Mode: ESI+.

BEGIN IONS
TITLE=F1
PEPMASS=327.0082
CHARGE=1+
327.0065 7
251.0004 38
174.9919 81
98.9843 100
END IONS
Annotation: Best ion formula, uncertain: C9H19Cl3O4P+. Retention time: 386 s.

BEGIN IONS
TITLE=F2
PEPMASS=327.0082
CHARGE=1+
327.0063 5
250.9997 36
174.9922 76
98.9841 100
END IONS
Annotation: Best ion formula, uncertain: C9H19Cl3O4P+. Retention time: 388 s.
Chance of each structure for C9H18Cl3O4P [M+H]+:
- Tris(2-chloropropyl) phosphate, CC(Cl)COP(=O)(OCC(C)Cl)OCC(C)Cl (0.39)
- Tris(1-chloro-2-propyl)phosphate, CC(CCl)OP(=O)(OC(C)CCl)OC(C)CCl (0.17)
- bis(1-chloropropan-2-yl) 2-chloropropyl phosphate, CC(Cl)COP(=O)(OC(C)CCl)OC(C)CCl (0.06)
- 1-chloropropan-2-yl bis(2-chloropropyl) phosphate, CC(Cl)COP(=O)(OCC(C)Cl)OC(C)CCl (0.04)
- Tris(3-chloropropyl) phosphate, O=P(OCCCCl)(OCCCCl)OCCCCl (0.04)
- none of these (0.30)

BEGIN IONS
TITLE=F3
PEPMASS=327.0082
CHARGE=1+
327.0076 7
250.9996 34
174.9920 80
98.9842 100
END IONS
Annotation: Best ion formula, uncertain: C9H19Cl3O4P+. Retention time: 384 s.

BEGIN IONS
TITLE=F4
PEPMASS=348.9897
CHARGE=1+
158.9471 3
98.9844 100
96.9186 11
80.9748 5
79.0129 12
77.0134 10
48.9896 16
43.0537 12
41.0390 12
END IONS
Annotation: Best ion formula, uncertain: C9H18Cl3NaO4P+. Retention time: 385 s.

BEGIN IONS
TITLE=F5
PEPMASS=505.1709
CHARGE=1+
488.1660 20 C26H24N4O6+•
487.1560 5
409.1286 28
399.1511 16
397.1635 6
384.1520 5
383.1505 55
374.1052 13 C25H14N2O2+•
358.1190 13 C21H16N3O3+
355.1523 5
348.9916 7
341.1374 5
340.1129 6 C14H18N3O7+
273.0859 18 C14H13N2O4+
256.0836 58 C14H12N2O3+•
233.7430 5
233.0947 100 C17H13O+
229.0946 5
227.0787 10 C10H13NO5+•
211.0828 14 C8H11N4O3+
203.0766 6 C6H11N4O4+
199.0867 44 C12H11N2O+
197.0688 12 C9H11NO4+•
186.0777 5
183.0920 84 C12H11N2+
174.0800 9
173.0722 21
171.0925 5 C11H11N2+
END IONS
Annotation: Likely formula C26H24N4O7 ([M+H]+, ion C26H25N4O7+). Retention time: 389 s.
Chance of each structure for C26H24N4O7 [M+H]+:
- Tryptoquialanine B, CC(=O)OC(C)c1nc2ccccc2c(=O)n1C1CC2(OC1=O)c1ccccc1N1C(=O)C(C)N(O)C12 (0.15)
- CC(=O)ON1C(C)C(=O)N2c3ccccc3C3(CC(n4c(C(C)O)nc5ccccc5c4=O)C(=O)O3)C21 (in silico) (0.04)
- none of these (0.81)

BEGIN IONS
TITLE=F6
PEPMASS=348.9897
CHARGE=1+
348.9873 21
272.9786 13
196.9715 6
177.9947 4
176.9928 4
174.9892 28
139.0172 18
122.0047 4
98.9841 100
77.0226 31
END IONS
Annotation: Best ion formula, uncertain: C9H18Cl3NaO4P+. Retention time: 385 s.

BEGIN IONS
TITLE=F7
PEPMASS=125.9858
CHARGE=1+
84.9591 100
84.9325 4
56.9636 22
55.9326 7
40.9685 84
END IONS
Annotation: Likely inorganic or metal-containing ion. Retention time: 389 s.

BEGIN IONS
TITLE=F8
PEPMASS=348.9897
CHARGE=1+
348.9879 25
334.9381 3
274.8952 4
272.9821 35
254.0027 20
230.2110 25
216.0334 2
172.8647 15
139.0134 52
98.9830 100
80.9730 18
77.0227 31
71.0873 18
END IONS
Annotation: Best ion formula, uncertain: C9H18Cl3NaO4P+. This scan alone may not settle the call. Retention time: 384 s.

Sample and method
Organism: Penicillium atrosanguineum
Instrument: 6545 Q-TOF LC/MS
Preparation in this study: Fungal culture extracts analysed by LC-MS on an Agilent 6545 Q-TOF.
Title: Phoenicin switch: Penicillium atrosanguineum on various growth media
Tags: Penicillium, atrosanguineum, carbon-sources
